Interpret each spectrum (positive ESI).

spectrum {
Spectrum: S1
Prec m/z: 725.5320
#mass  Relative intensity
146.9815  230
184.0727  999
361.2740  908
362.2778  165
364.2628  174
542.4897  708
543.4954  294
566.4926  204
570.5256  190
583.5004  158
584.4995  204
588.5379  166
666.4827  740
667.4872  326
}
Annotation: Tentative composition C41H75NO7P+. What was isolated is the M+1 isotope of that ion. Estimated probability 0.78. Retention time: 489 s.

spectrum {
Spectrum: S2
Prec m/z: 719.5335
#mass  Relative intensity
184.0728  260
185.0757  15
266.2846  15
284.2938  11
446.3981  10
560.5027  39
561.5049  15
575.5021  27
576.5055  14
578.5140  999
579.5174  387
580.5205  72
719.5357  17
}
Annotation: Tentative composition C38H76N2O8P+. Estimated probability 0.85. Retention time: 483 s.
Assigned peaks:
  m/z 578.5140 C36H68NO4+
  m/z 719.5357 precursor

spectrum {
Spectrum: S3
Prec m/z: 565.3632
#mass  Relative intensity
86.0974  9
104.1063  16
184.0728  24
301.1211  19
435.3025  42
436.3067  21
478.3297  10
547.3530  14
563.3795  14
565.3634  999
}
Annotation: Mass differences fit H2O to 547.3530. By mass alone: 86.0974 C5H12N+. No confident formula. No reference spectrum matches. Retention time: 490 s.

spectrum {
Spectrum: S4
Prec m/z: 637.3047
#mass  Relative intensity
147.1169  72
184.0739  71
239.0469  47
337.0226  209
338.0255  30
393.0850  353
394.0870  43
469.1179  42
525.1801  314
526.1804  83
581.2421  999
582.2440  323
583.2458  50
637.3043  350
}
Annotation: Tentative composition C33H51O8P2+. Estimated probability 0.58. Retention time: 492 s.
Assigned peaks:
  m/z 147.1169 C11H15+
  m/z 239.0469 C11H12O4P+
  m/z 469.1179 C21H27O8P2+
  m/z 525.1801 C25H35O8P2+
  m/z 581.2421 C29H43O8P2+ (loss of C4H8)
  m/z 637.3043 precursor
Candidates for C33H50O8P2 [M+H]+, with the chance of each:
  CC(C)(C)c1ccc(OP2(=O)OCC3(CO2)COP(=O)(Oc2ccc(C(C)(C)C)cc2C(C)(C)C)OC3)c(C(C)(C)C)c1: 0.47
  not listed: 0.53

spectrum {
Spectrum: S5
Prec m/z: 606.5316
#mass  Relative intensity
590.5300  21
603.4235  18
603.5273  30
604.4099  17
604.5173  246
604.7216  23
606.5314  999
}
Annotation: Reads as inorganic or metal-containing ion. Estimated probability 0.65. Retention time: 601 s.

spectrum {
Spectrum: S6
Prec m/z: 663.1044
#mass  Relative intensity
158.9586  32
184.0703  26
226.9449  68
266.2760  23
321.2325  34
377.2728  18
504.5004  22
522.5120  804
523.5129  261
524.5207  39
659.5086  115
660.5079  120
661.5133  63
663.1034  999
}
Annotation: Reads as inorganic or metal-containing ion. Estimated probability 0.80. Retention time: 648 s.

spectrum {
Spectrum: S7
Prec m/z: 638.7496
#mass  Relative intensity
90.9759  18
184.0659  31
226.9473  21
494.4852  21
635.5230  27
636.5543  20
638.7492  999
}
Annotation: Reads as inorganic or metal-containing ion. Estimated probability 0.65. Retention time: 619 s.

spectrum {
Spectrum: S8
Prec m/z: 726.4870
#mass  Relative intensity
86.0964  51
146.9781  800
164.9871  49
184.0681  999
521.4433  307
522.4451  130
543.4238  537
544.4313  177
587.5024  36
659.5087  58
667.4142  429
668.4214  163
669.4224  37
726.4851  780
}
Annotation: Mass differences fit C3H9N to 667.4142. By mass alone: 86.0964 C5H12N+. No confident formula. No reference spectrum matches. Retention time: 644 s.

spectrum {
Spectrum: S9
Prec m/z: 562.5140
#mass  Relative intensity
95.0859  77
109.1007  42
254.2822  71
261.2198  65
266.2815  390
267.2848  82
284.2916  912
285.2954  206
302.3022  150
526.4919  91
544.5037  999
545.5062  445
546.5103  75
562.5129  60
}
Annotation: Mass differences fit H2O to 544.5037. By mass alone: 95.0859 C7H11+. No confident formula. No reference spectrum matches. Retention time: 562 s.

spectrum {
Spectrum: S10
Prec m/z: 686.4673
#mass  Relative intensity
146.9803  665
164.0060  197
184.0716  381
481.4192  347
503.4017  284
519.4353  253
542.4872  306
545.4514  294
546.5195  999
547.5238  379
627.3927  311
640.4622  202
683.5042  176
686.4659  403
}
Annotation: Mass differences fit CH2O2 to 640.4622, C2H8NO4P to 545.4514. No confident formula. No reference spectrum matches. Retention time: 562 s.

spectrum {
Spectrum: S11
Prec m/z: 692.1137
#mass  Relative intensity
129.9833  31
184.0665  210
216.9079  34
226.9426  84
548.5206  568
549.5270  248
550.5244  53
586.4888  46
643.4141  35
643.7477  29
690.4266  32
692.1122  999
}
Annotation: Reads as inorganic or metal-containing ion. Estimated probability 0.65. Retention time: 639 s.

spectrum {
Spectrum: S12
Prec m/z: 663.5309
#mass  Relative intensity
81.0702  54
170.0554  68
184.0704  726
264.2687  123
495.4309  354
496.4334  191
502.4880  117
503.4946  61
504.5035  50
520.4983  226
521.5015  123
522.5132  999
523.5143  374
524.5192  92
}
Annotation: Mass differences fit C2H8NO4P to 522.5132. By mass alone: 81.0702 C6H9+. No confident formula. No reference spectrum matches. Retention time: 600 s.

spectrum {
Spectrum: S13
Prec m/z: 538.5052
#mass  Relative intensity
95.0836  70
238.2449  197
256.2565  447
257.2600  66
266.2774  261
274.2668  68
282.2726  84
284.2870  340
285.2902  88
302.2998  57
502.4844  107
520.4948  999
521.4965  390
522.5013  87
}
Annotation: Mass differences fit H2O to 520.4948, 2 H2O to 502.4844. No confident formula. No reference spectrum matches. Retention time: 632 s.

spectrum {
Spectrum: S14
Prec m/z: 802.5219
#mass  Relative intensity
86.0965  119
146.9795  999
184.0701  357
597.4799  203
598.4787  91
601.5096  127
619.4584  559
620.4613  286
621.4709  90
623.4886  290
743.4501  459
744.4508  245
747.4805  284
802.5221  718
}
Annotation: Mass differences fit C3H9N to 743.4501. By mass alone: 86.0965 C5H12N+. No confident formula. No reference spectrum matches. Retention time: 591 s.

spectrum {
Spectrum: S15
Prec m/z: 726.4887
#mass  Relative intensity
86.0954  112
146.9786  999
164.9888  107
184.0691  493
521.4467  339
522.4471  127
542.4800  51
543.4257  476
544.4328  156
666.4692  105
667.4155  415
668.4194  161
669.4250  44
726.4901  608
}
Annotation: Mass differences fit C3H9N to 667.4155, C2H4O2 to 666.4692. No confident formula. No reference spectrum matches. Retention time: 614 s.

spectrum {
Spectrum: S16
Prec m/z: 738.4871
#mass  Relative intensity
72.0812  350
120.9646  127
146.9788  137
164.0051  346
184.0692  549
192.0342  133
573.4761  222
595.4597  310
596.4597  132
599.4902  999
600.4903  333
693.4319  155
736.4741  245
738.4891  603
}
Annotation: Mass differences fit C2H7N to 693.4319. By mass alone: 72.0812 C4H10N+. No confident formula. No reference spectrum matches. Retention time: 616 s.

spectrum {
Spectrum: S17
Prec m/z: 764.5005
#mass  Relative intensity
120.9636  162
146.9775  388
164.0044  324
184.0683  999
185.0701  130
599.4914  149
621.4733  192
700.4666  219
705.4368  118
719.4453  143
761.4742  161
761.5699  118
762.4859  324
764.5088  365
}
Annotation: Mass differences fit C2H7N to 719.4453. No confident formula. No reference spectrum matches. Retention time: 623 s.

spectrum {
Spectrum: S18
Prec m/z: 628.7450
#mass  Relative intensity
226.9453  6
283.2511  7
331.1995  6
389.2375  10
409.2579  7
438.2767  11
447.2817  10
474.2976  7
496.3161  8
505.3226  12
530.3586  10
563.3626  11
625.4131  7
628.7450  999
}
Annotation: Reads as inorganic or metal-containing ion. This scan alone may not settle the call. Estimated probability 0.78. Retention time: 642 s.

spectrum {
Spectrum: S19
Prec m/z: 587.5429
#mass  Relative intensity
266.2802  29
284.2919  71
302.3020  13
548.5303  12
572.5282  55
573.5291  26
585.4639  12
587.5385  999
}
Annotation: Reads as inorganic or metal-containing ion. This scan alone may not settle the call. Estimated probability 0.57. Retention time: 586 s.

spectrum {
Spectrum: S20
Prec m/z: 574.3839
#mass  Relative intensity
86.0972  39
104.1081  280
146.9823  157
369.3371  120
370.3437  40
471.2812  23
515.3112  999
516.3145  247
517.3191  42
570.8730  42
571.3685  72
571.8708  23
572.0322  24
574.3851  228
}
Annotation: Likely formula C28H58NO7P ([M+Na]+, ion C28H58NNaO7P+). Likely class: Glycerophospholipids. Estimated probability 0.97. Retention time: 463 s.
Assigned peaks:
  m/z 104.1081 C5H14NO+
  m/z 146.9823 C2H5NaO4P+
  m/z 369.3371 C23H45O3+
  m/z 515.3112 C25H49NaO7P+ (loss of C3H9N)
  m/z 574.3851 precursor

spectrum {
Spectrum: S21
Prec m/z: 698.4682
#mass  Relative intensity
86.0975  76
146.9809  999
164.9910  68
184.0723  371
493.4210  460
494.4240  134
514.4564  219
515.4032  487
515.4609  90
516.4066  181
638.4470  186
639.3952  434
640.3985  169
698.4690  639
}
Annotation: Mass differences fit C3H9N to 639.3952, C2H4O2 to 638.4470. No confident formula. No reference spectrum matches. Retention time: 544 s.

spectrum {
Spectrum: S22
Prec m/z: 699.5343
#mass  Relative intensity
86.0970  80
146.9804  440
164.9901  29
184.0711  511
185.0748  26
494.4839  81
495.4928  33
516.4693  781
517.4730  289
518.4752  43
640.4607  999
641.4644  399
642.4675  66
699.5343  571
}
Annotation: Mass differences fit C3H9N to 640.4607. By mass alone: 86.0970 C5H12N+. No confident formula. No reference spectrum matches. Retention time: 567 s.

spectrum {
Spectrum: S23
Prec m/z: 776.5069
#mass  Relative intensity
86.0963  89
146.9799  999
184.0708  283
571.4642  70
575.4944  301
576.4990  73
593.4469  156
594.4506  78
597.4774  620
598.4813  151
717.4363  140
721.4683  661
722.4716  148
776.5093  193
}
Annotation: Mass differences fit C3H9N to 717.4363. By mass alone: 86.0963 C5H12N+. No confident formula. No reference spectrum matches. Retention time: 579 s.

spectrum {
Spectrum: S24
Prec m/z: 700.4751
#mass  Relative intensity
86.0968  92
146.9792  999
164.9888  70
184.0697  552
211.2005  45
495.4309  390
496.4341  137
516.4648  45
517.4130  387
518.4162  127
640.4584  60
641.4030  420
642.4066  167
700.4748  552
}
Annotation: Mass differences fit C3H9N to 641.4030. By mass alone: 86.0968 C5H12N+. No confident formula. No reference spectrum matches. Retention time: 598 s.

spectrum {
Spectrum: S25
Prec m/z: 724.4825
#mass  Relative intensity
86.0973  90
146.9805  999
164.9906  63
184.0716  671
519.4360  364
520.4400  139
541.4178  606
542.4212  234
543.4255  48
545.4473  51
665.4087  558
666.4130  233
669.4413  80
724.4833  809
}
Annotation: Mass differences fit C3H9N to 665.4087. By mass alone: 86.0973 C5H12N+. No confident formula. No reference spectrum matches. Retention time: 553 s.

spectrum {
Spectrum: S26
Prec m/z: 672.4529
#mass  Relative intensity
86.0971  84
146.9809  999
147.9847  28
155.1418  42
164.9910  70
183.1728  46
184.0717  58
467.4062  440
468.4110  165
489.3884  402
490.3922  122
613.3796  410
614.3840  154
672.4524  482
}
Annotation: Mass differences fit C3H9N to 613.3796. By mass alone: 86.0971 C5H12N+. No confident formula. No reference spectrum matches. Retention time: 536 s.

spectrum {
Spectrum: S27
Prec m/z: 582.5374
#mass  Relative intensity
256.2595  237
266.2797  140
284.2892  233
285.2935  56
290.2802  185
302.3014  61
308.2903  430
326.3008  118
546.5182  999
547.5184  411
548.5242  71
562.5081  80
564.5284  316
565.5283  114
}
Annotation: Mass differences fit H2O to 564.5284, 2 H2O to 546.5182. No confident formula. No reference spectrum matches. Retention time: 575 s.

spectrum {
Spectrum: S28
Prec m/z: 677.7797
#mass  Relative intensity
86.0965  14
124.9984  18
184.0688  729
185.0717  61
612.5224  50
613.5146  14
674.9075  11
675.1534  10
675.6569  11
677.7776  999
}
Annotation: Reads as inorganic or metal-containing ion. This scan alone may not settle the call. Estimated probability 0.78. Retention time: 647 s.

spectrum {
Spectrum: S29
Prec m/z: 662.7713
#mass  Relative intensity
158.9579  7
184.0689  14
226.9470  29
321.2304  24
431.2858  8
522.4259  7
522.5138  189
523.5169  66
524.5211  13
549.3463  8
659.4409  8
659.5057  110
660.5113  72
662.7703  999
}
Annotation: Reads as inorganic or metal-containing ion. Estimated probability 0.65. Retention time: 654 s.

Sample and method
Organism listed for the study: Mus musculus
MS platform: impact
Preparation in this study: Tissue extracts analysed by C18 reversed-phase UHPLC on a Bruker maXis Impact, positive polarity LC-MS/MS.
Method: C18 RP-UHPLC positive maXis Impact
Repository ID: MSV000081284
